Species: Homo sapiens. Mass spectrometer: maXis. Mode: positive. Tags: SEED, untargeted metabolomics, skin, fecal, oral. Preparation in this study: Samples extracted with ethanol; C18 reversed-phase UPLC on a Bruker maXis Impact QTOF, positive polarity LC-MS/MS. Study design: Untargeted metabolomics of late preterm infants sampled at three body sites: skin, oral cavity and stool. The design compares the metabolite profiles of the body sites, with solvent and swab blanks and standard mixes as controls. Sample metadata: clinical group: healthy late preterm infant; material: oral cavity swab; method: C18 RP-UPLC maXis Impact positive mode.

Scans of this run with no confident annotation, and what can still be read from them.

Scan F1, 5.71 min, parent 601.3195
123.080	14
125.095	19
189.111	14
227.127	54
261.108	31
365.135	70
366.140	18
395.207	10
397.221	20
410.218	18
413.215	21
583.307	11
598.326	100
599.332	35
The ion is C30H49O12+. A better scan would help confirm this. Some main peaks are unassigned, so the spectrum may be mixed.

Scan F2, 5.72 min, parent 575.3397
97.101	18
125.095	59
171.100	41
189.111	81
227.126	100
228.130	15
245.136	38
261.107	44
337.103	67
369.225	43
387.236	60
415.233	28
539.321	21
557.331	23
Best ion formula, uncertain: C29H51O11+.
Assigned peaks: 97.101: C7H13+; 125.095: C8H13O+; 171.100: C9H15O3+; 189.111: C9H17O4+; 227.126: C12H19O4+; 245.136: C12H21O5+; 369.225: C20H33O6+; 387.236: C20H35O7+; 415.233: C21H35O8+; 539.321: C29H47O9+ (loss of 2 H2O); 557.331: C29H49O10+ (loss of H2O)

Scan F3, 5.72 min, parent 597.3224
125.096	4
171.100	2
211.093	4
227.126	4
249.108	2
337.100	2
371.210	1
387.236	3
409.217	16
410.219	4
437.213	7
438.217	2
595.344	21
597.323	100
The ion is C29H50NaO11+. Likely class: Glycerolipids.
Assigned peaks: 125.096: C8H13O+; 437.213: C21H34NaO8+; 597.323: C29H50NaO11+ precursor

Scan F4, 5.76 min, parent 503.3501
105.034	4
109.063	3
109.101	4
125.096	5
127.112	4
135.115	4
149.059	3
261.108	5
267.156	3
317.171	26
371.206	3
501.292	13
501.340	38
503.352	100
Best ion formula, uncertain: C29H47N2O5+. This ion alone may not settle the call.

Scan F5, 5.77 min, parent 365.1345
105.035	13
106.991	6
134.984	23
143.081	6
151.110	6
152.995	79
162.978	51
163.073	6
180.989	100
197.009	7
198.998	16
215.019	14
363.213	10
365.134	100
Tentatively Di(propylene glycol) dibenzoate, CC(COCC(C)OC(=O)c1ccccc1)OC(=O)c1ccccc1 (C20H22O5, [M+Na]+). Likely class: Benzene and substituted derivatives. This ion alone may not settle the call.

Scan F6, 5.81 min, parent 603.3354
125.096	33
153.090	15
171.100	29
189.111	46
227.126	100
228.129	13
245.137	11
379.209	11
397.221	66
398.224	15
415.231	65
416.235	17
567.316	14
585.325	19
Best ion formula, uncertain: C30H51O12+. This ion alone may not settle the call.
Assigned peaks: 125.096: C8H13O+; 153.090: C9H13O2+; 171.100: C9H15O3+; 189.111: C9H17O4+; 227.126: C12H19O4+; 245.137: C12H21O5+; 379.209: C21H31O6+; 397.221: C21H33O7+; 415.231: C21H35O8+; 567.316: C30H47O10+ (loss of 2 H2O); 585.325: C30H49O11+ (loss of H2O)

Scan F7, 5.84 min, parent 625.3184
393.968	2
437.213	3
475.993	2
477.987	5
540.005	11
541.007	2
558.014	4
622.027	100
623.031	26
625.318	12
Best ion formula, uncertain: C30H50NaO12+. A better scan would help confirm this. Some main peaks are unassigned, so the spectrum may be mixed.

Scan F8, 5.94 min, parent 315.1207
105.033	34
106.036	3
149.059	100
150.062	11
[M+H]+ of C18H18O5, probably Diethylene glycol dibenzoate, O=C(OCCOCCOC(=O)c1ccccc1)c1ccccc1. A better scan would help confirm this.
Structure candidates for C18H18O5 [M+H]+, most likely first: Diethylene glycol dibenzoate, O=C(OCCOCCOC(=O)c1ccccc1)c1ccccc1 78%; other 22%
Assigned peaks: 105.033: C7H5O+ benzoyl; 149.059: C9H9O2+

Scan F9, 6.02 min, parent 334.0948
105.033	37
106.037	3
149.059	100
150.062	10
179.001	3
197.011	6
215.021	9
Candidate ion formulas, none certain: C15H17N3O4P+, score 0.11. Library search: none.

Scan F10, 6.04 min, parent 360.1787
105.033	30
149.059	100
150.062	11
Best ion formula, uncertain: C20H26NO5+.
Assigned peaks: 105.033: C7H5O+; 149.059: C9H9O2+

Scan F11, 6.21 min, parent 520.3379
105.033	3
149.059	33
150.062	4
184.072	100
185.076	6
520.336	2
Likely formula C26H50NO7P ([M+H]+, ion C26H51NO7P+). Likely class: Glycerophospholipids. A better scan would help confirm this.
Assigned peaks: 149.059: C9H9O2+; 184.072: C5H15NO4P+; 520.336: C26H51NO7P+ precursor

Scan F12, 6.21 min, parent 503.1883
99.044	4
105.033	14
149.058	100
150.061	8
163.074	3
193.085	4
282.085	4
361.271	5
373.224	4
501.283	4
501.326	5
Likely formula C26H30O10 ([M+H]+, ion C26H31O10+). A better scan would help confirm this.
Structure candidates for C26H30O10 [M+H]+, most likely first: O=C(CCC(=O)OCCOCCOC(=O)c1ccccc1)OCCOCCOC(=O)c1ccccc1 (in silico) 11%; other 89%
Assigned peaks: 105.033: C7H5O+; 149.058: C9H9O2+; 193.085: C11H13O3+

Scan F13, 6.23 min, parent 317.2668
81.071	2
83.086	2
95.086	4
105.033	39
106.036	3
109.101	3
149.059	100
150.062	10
The ion is C18H37O4+. A better scan would help confirm this.

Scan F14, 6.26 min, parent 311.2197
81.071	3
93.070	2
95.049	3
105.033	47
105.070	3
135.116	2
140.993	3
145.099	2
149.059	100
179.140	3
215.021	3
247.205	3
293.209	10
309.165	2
The ion is C18H31O4+. A better scan would help confirm this.
Assigned peaks: 105.033: C7H5O+; 149.059: C9H9O2+; 293.209: C18H29O3+ (loss of H2O)

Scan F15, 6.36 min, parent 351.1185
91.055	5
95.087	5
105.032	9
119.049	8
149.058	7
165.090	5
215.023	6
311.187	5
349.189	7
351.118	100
Tentatively 2-(2-benzoyloxyethoxy)ethyl 4-methylbenzoate, Cc1ccc(C(=O)OCCOCCOC(=O)c2ccccc2)cc1 (C19H20O5, [M+Na]+). Likely class: Benzene and substituted derivatives. This ion alone may not settle the call.
Assigned peaks: 91.055: C7H7+; 95.087: C7H11+; 119.049: C8H7O+; 165.090: C10H13O2+; 351.118: C19H20NaO5+ precursor

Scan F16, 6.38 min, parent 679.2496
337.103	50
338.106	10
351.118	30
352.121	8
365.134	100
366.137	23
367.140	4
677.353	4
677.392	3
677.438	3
Tentatively 2-(2-benzoyloxyethoxy)ethyl 4-methylbenzoate, Cc1ccc(C(=O)OCCOCCOC(=O)c2ccccc2)cc1 (C19H20O5, [2M+Na]+). Likely class: Benzene and substituted derivatives. This ion alone may not settle the call.

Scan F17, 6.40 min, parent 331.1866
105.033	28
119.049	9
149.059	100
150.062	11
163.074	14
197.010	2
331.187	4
Tentatively 2-(2-heptoxyethoxy)ethyl benzoate, CCCCCCCOCCOCCOC(=O)c1ccccc1 (C18H28O4, [M+Na]+).
Structure candidates for C18H28O4 [M+Na]+, most likely first: 2-(2-heptoxyethoxy)ethyl benzoate, CCCCCCCOCCOCCOC(=O)c1ccccc1 58%; other 42%
Assigned peaks: 105.033: C7H5O+; 119.049: C8H7O+; 149.059: C9H9O2+; 331.187: C18H28NaO4+ precursor

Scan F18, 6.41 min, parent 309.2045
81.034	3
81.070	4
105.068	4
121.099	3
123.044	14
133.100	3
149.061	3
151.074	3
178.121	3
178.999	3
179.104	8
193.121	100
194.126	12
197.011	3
Likely formula C18H28O4 ([M+H]+, ion C18H29O4+). A better scan would help confirm this.
Assigned peaks: 81.070: C6H9+; 123.044: C7H7O2+; 179.104: C11H15O2+; 193.121: C12H17O2+

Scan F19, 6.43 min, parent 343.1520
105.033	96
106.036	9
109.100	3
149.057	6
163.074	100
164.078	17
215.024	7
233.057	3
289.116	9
Tentatively Di(propylene glycol) dibenzoate, CC(COCC(C)OC(=O)c1ccccc1)OC(=O)c1ccccc1 (C20H22O5, [M+H]+). Likely class: Benzene and substituted derivatives.
Structure candidates for C20H22O5 [M+H]+, most likely first: Di(propylene glycol) dibenzoate, CC(COCC(C)OC(=O)c1ccccc1)OC(=O)c1ccccc1 60%; 2-(2-benzoyloxypropoxy)propyl benzoate, CC(COC(=O)c1ccccc1)OCC(C)OC(=O)c1ccccc1 11%; 3-(3-benzoyloxypropoxy)propyl benzoate, O=C(OCCCOCCCOC(=O)c1ccccc1)c1ccccc1 10%; 2-(1-benzoyloxypropan-2-yloxy)propyl benzoate, CC(COC(=O)c1ccccc1)OC(C)COC(=O)c1ccccc1 9%; other 10%
Assigned peaks: 105.033: C7H5O+; 163.074: C10H11O2+

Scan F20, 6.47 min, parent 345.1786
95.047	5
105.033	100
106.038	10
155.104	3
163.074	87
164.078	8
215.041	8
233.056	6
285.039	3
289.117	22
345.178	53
Likely formula C15H31O5P ([M+Na]+, ion C15H31NaO5P+). Likely class: Organic phosphonic acids and derivatives. A better scan would help confirm this.
Structure candidates for C15H31O5P [M+Na]+, most likely first: butyl 3-dibutoxyphosphorylpropanoate, CCCCOC(=O)CCP(=O)(OCCCC)OCCCC 33%; butyl 2-dibutoxyphosphorylpropanoate, CCCCOC(=O)C(C)P(=O)(OCCCC)OCCCC 5%; other 62%
Assigned peaks: 105.033: C7H5O+; 215.041: C7H13NaO4P+; 233.056: C7H15NaO5P+; 289.117: C11H23NaO5P+ (loss of C4H8); 345.178: C15H31NaO5P+ precursor

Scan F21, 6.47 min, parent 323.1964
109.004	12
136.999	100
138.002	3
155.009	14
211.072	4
[M+H]+ of C15H31O5P, probably butyl 3-dibutoxyphosphorylpropanoate, CCCCOC(=O)CCP(=O)(OCCCC)OCCCC. Likely class: Organic phosphonic acids and derivatives.
Structure candidates for C15H31O5P [M+H]+, most likely first: butyl 3-dibutoxyphosphorylpropanoate, CCCCOC(=O)CCP(=O)(OCCCC)OCCCC 72%; other 28%
Assigned peaks: 109.004: C2H6O3P+; 136.999: C3H6O4P+; 155.009: C3H8O5P+

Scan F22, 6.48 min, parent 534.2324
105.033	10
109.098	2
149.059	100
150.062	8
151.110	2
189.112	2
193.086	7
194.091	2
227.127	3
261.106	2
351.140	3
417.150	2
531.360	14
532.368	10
Likely formula C27H32O10 ([M+NH4]+, ion C27H36NO10+). Likely class: Benzene and substituted derivatives. A better scan would help confirm this.
Structure candidates for C27H32O10 [M+NH4]+, most likely first: O=C(CCCC(=O)OCCOCCOC(=O)c1ccccc1)OCCOCCOC(=O)c1ccccc1 (in silico) 13%; CC(CC(=O)OCCOCCOC(=O)c1ccccc1)C(=O)OCCOCCOC(=O)c1ccccc1 (in silico) 3%; other 84%
Assigned peaks: 105.033: C7H5O+; 149.059: C9H9O2+; 193.086: C11H13O3+

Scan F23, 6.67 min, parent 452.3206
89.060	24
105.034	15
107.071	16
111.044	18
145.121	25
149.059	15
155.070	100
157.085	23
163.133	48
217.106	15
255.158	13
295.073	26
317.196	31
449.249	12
Tentatively Bis[2-(2-butoxyethoxy)ethyl] hexandioate, CCCCOCCOCCOC(=O)CCCCC(=O)OCCOCCOCCCC (C22H42O8, [M+NH4]+).
Structure candidates for C22H42O8 [M+NH4]+, most likely first: Bis[2-(2-butoxyethoxy)ethyl] hexandioate, CCCCOCCOCCOC(=O)CCCCC(=O)OCCOCCOCCCC 66%; bis[2-[2-(2-methylpropoxy)ethoxy]ethyl] hexanedioate, CC(C)COCCOCCOC(=O)CCCCC(=O)OCCOCCOCC(C)C 5%; other 29%
Assigned peaks: 89.060: C4H9O2+; 105.034: C7H5O+; 107.071: C4H11O3+; 111.044: C6H7O2+; 145.121: C8H17O2+; 149.059: C9H9O2+; 155.070: C8H11O3+; 157.085: C8H13O3+; 163.133: C8H19O3+; 217.106: C10H17O5+

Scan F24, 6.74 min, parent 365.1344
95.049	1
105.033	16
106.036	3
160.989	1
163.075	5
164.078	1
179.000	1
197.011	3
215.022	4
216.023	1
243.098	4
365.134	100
Tentatively Di(propylene glycol) dibenzoate, CC(COCC(C)OC(=O)c1ccccc1)OC(=O)c1ccccc1 (C20H22O5, [M+Na]+). Likely class: Benzene and substituted derivatives.
Structure candidates for C20H22O5 [M+Na]+, most likely first: Di(propylene glycol) dibenzoate, CC(COCC(C)OC(=O)c1ccccc1)OC(=O)c1ccccc1 55%; 2-(2-benzoyloxypropoxy)propyl benzoate, CC(COC(=O)c1ccccc1)OCC(C)OC(=O)c1ccccc1 16%; 2-(1-benzoyloxypropan-2-yloxy)propyl benzoate, CC(COC(=O)c1ccccc1)OC(C)COC(=O)c1ccccc1 7%; other 22%
Assigned peaks: 95.049: C6H7O+; 105.033: C7H5O+; 163.075: C10H11O2+; 365.134: C20H22NaO5+ precursor

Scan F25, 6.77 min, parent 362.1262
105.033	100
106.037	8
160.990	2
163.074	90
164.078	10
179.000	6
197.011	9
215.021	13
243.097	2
Candidate ion formulas, none certain: C17H21N3O4P+, score 0.08. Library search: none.

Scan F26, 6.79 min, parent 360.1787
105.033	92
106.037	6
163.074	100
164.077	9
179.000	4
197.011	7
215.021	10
Tentatively Di(propylene glycol) dibenzoate, CC(COCC(C)OC(=O)c1ccccc1)OC(=O)c1ccccc1 (C20H22O5, [M+NH4]+).
Structure candidates for C20H22O5 [M+NH4]+, most likely first: Di(propylene glycol) dibenzoate, CC(COCC(C)OC(=O)c1ccccc1)OC(=O)c1ccccc1 62%; 2-(2-benzoyloxypropoxy)propyl benzoate, CC(COC(=O)c1ccccc1)OCC(C)OC(=O)c1ccccc1 14%; 2-(1-benzoyloxypropan-2-yloxy)propyl benzoate, CC(COC(=O)c1ccccc1)OC(C)COC(=O)c1ccccc1 6%; 3-(3-benzoyloxypropoxy)propyl benzoate, O=C(OCCCOCCCOC(=O)c1ccccc1)c1ccccc1 4%; other 14%
Assigned peaks: 105.033: C7H5O+; 163.074: C10H11O2+

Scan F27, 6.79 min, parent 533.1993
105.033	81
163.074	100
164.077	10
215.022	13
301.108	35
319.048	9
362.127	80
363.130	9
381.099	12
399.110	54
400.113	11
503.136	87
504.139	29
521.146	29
Best ion formula, uncertain: C26H26FN8O4+. The call may need more than this one scan.
Structure candidates for C26H25FN8O4 [M+H]+, most likely first: C#CCN(Cc1cc2c(=O)[nH]c(C)nc2cc1C)c1ccc(C(=O)NC(CCc2nn[nH]n2)C(=O)O)c(F)c1 43%; other 57%

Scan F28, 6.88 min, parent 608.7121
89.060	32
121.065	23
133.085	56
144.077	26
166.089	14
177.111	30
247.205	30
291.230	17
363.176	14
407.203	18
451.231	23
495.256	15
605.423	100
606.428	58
Fragments with one fitting formula: 89.060 C4H9O2+. Possible markers: 89.060 (polyethylene glycol unit). No formula scored well. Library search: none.

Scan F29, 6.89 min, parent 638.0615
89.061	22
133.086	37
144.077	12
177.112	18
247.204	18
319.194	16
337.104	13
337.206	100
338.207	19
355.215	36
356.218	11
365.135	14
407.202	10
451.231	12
Fragments with one fitting formula: 89.061 C4H9O2+. Possible markers: 89.061 (polyethylene glycol unit). No formula scored well. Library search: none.
